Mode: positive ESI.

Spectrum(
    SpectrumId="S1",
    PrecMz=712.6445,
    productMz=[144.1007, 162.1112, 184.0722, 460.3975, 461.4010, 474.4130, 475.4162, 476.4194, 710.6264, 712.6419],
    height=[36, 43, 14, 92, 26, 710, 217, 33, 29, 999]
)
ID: Ranked ion formulas (unconfirmed): C43H86NO6+ (score 0.72, explains 91%). If C43H86NO6+: assigned ions: 474.4130 C27H56NO5+, 460.3975 C26H54NO5+, 162.1112 C7H16NO3+. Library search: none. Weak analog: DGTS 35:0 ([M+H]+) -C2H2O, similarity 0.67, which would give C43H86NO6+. RT = 998 s

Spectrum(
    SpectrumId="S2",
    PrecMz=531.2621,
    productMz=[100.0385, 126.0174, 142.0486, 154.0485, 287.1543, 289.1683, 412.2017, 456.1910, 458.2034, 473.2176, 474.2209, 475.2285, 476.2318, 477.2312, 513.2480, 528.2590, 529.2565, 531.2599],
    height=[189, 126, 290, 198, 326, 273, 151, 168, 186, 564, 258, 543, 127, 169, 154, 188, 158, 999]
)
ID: Precursor loses H2O to 513.2480, 3 H2O to 477.2312. Ranked ion formulas (unconfirmed): C35H35N2O3+ (score 0.10, explains 86%). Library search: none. RT = 939 s

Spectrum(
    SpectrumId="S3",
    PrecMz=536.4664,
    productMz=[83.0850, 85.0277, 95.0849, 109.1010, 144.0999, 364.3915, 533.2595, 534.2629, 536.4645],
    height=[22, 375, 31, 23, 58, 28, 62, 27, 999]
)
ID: A weak lead: CAR 26:2, C33H61NO4, [M+H]+. RT = 990 s.
Fragment ions: 83.0850 C6H11+ | 85.0277 C4H5O2+ | 95.0849 C7H11+ | 109.1010 C8H13+ | 144.0999 C7H14NO2+ | 364.3915 C25H50N+ | 536.4645 C33H62NO4+ (precursor)

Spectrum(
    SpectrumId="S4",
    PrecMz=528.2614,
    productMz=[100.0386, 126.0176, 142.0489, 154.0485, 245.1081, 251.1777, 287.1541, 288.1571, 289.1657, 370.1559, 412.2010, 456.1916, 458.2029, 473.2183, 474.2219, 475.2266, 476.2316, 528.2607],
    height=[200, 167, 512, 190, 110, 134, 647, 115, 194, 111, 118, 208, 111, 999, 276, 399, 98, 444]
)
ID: No confident formula. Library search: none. RT = 973 s

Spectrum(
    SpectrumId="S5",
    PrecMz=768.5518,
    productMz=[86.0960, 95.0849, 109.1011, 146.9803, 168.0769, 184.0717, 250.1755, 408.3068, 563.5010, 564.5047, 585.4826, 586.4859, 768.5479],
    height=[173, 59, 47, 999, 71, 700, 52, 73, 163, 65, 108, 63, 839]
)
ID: Ion formula C43H79NO8P+; adduct and structure open. Likely class: Glycerophospholipids. RT = 945 s.
Fragment ions: 86.0960 C5H12N+ | 95.0849 C7H11+ | 109.1011 C8H13+ | 168.0769 C5H15NO3P+ | 184.0717 C5H15NO4P+ | 408.3068 C24H42NO4+ | 563.5010 C36H67O4+ | 585.4826 C38H65O4+ | 768.5479 C43H79NO8P+ (precursor)

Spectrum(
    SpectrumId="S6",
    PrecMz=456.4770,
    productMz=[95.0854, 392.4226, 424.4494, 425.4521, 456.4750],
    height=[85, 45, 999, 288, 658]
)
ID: Tentative composition C29H62NO2+. RT = 1057 s.
Fragment ions: 95.0854 C7H11+ | 392.4226 C27H54N+ loss of C2H8O2 | 424.4494 C28H58NO+ loss of CH4O | 456.4750 C29H62NO2+ (precursor)

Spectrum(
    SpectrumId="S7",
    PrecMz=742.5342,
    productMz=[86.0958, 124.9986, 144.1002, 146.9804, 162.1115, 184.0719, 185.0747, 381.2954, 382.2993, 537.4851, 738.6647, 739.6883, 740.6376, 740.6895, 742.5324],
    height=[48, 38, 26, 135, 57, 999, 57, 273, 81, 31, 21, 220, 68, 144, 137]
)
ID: C41H77NO8P+; most likely C41H76NO8P as [M+H]+. No structure assigned. RT = 948 s.
Fragment ions: 86.0958 C5H12N+ | 162.1115 C7H16NO3+ | 184.0719 C5H15NO4P+ | 381.2954 C23H41O4+ | 742.5324 C41H77NO8P+ (precursor)

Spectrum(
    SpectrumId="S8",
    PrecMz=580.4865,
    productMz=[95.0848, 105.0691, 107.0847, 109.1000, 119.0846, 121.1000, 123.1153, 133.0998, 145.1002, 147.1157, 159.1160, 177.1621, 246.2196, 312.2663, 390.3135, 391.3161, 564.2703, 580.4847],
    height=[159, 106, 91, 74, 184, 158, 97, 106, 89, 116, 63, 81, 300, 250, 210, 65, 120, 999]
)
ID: Ranked ion formulas (unconfirmed): C42H62N+ (score 0.12, explains 91%). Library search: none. RT = 1038 s

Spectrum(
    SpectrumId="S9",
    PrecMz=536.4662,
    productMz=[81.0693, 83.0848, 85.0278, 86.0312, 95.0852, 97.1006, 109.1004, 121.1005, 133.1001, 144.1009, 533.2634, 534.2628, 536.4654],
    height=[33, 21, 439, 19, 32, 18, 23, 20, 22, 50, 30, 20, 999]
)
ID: A weak lead: CAR 26:2, C33H61NO4, [M+H]+. RT = 998 s.
Fragment ions: 81.0693 C6H9+ | 83.0848 C6H11+ | 85.0278 C4H5O2+ | 95.0852 C7H11+ | 97.1006 C7H13+ | 109.1004 C8H13+ | 121.1005 C9H13+ | 133.1001 C10H13+ | 144.1009 C7H14NO2+ | 536.4654 C33H62NO4+ (precursor)

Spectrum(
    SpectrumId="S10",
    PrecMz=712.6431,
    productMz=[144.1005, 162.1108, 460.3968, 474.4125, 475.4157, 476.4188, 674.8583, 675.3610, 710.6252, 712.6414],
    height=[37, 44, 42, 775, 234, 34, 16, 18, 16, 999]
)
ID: Ranked ion formulas (unconfirmed): C43H86NO6+ (score 0.77, explains 82%). If C43H86NO6+: fragments: 474.4125 C27H56NO5+, 460.3968 C26H54NO5+, 162.1108 C7H16NO3+. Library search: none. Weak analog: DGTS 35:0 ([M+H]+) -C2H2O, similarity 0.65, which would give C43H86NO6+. RT = 966 s

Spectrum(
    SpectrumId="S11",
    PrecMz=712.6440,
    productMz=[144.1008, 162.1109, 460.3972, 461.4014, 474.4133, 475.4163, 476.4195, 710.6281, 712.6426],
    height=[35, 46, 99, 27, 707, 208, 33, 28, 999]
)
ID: Ranked ion formulas (unconfirmed): C43H86NO6+ (score 0.77, explains 93%). If C43H86NO6+: assigned ions: 474.4133 C27H56NO5+, 460.3972 C26H54NO5+, 162.1109 C7H16NO3+. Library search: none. RT = 1002 s

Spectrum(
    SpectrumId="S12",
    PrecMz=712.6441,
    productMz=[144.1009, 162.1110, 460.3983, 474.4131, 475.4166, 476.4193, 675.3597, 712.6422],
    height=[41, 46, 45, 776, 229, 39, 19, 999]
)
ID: Ranked ion formulas (unconfirmed): C43H86NO6+ (score 0.76, explains 82%). If C43H86NO6+: assigned ions: 474.4131 C27H56NO5+, 460.3983 C26H54NO5+, 162.1110 C7H16NO3+. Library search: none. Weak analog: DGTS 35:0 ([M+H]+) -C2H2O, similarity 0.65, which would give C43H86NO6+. RT = 968 s

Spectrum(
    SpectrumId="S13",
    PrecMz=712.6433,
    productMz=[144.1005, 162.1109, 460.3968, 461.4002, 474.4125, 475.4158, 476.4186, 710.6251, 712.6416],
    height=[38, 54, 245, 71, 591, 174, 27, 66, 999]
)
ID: Ranked ion formulas (unconfirmed): C43H86NO6+ (score 0.75, explains 89%). If C43H86NO6+: fragment formulas: 474.4125 C27H56NO5+, 460.3968 C26H54NO5+, 162.1109 C7H16NO3+. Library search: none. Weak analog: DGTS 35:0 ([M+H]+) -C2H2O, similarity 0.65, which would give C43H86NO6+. RT = 1034 s

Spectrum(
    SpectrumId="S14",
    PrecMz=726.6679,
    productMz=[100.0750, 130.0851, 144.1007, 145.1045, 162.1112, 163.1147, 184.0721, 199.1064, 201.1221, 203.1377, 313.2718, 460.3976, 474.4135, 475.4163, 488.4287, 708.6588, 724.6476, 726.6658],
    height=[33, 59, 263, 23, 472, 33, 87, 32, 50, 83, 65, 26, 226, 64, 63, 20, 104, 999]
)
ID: Ranked ion formulas (unconfirmed): C43H88N3O5+ (score 0.08, explains 94%). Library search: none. RT = 985 s

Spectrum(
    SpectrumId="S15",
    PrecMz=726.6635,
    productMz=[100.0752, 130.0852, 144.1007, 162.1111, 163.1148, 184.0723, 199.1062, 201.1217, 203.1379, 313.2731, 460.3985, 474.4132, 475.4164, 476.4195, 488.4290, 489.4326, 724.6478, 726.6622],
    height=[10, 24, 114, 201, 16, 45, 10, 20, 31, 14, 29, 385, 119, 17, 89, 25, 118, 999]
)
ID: No confident formula. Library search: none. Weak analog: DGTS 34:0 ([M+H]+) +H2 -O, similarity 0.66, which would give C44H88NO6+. RT = 1017 s

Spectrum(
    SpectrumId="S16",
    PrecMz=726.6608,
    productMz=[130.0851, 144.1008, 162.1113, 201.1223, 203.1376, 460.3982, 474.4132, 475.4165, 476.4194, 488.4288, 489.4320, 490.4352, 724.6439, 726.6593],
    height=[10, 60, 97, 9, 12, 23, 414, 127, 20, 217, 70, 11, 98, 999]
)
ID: No confident formula. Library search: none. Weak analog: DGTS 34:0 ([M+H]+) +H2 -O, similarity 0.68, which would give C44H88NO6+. RT = 1052 s

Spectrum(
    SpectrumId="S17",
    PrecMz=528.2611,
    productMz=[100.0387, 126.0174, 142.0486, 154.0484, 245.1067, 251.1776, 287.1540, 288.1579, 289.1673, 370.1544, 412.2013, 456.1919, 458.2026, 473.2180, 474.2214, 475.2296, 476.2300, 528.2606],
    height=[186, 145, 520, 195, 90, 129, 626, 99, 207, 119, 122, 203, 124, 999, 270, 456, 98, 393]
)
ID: No confident formula. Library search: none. RT = 974 s

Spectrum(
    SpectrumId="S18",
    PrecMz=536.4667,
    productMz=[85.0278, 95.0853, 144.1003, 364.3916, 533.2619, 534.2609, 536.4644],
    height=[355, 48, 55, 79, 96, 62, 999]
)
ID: A weak lead: CAR 26:2, C33H61NO4, [M+H]+. RT = 989 s.
Fragment ions: 85.0278 C4H5O2+ | 95.0853 C7H11+ | 144.1003 C7H14NO2+ | 364.3916 C25H50N+ | 536.4644 C33H62NO4+ (precursor)

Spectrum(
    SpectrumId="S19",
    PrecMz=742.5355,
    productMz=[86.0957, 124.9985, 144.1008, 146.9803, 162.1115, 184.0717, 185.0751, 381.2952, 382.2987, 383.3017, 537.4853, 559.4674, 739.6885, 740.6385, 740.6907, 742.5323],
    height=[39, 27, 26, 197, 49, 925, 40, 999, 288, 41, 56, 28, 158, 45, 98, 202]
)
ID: Tentative composition C41H77NO8P+. This scan alone may not settle the call. RT = 945 s.
Fragment ions: 162.1115 C7H16NO3+ | 184.0717 C5H15NO4P+ | 381.2952 C23H41O4+ | 537.4853 C34H65O4+ | 742.5323 C41H77NO8P+ (precursor)

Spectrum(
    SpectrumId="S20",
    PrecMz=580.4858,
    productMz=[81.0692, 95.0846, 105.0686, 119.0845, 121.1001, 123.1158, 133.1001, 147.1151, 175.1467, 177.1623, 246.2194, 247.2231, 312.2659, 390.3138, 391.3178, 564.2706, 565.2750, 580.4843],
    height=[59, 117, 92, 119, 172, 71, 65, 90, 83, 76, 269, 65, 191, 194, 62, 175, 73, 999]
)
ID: Ranked ion formulas (unconfirmed): C42H62N+ (score 0.09, explains 81%). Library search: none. RT = 1039 s

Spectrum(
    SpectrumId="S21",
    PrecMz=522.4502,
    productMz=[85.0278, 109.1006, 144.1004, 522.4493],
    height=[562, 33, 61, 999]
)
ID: Tentative composition C32H60NO4+. RT = 961 s.
Fragment ions: 85.0278 C4H5O2+ | 109.1006 C8H13+ | 144.1004 C7H14NO2+ | 522.4493 C32H60NO4+ (precursor)

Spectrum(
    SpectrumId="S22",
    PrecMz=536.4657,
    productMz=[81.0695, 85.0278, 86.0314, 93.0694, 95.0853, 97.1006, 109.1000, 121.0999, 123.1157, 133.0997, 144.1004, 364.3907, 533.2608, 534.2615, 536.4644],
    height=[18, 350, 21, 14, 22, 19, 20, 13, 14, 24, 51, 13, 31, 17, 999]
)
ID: A weak lead: CAR 26:2, C33H61NO4, [M+H]+. RT = 992 s.
Fragment ions: 81.0695 C6H9+ | 85.0278 C4H5O2+ | 93.0694 C7H9+ | 95.0853 C7H11+ | 97.1006 C7H13+ | 109.1000 C8H13+ | 133.0997 C10H13+ | 144.1004 C7H14NO2+ | 536.4644 C33H62NO4+ (precursor)

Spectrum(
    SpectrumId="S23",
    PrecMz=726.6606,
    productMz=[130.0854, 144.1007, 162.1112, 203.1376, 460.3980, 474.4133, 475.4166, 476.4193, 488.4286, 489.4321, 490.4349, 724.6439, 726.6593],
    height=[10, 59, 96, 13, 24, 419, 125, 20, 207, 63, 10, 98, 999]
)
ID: Ranked ion formulas (unconfirmed): C44H88NO6+ (score 0.77, explains 83%). If C44H88NO6+: peaks explained: 488.4286 C28H58NO5+, 474.4133 C27H56NO5+, 460.3980 C26H54NO5+, 162.1112 C7H16NO3+. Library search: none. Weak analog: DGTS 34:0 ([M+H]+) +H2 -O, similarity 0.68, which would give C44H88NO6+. RT = 1051 s

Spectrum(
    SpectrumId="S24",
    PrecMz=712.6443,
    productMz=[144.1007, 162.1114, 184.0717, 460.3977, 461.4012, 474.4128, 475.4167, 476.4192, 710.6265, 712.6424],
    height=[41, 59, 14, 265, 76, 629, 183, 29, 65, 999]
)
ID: Ranked ion formulas (unconfirmed): C43H86NO6+ (score 0.74, explains 90%). If C43H86NO6+: fragment formulas: 474.4128 C27H56NO5+, 460.3977 C26H54NO5+, 162.1114 C7H16NO3+. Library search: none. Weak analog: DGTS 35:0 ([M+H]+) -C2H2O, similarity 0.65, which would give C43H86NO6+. RT = 1032 s

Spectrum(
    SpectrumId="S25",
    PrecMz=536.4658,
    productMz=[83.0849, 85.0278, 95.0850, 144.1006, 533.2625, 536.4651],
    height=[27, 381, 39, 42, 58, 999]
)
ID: A weak lead: CAR 26:2, C33H61NO4, [M+H]+. RT = 1000 s.
Fragment ions: 83.0849 C6H11+ | 85.0278 C4H5O2+ | 95.0850 C7H11+ | 144.1006 C7H14NO2+ | 536.4651 C33H62NO4+ (precursor)

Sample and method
Organism: Corallistidae (sponge)
Run details: material: frozen sponge tissue; extract: dichloromethane-methanol (1:1); method: C18 reversed phase, positive ESI, Bruker ImpactII Qq-TOF; setting: Solomon Islands
Study: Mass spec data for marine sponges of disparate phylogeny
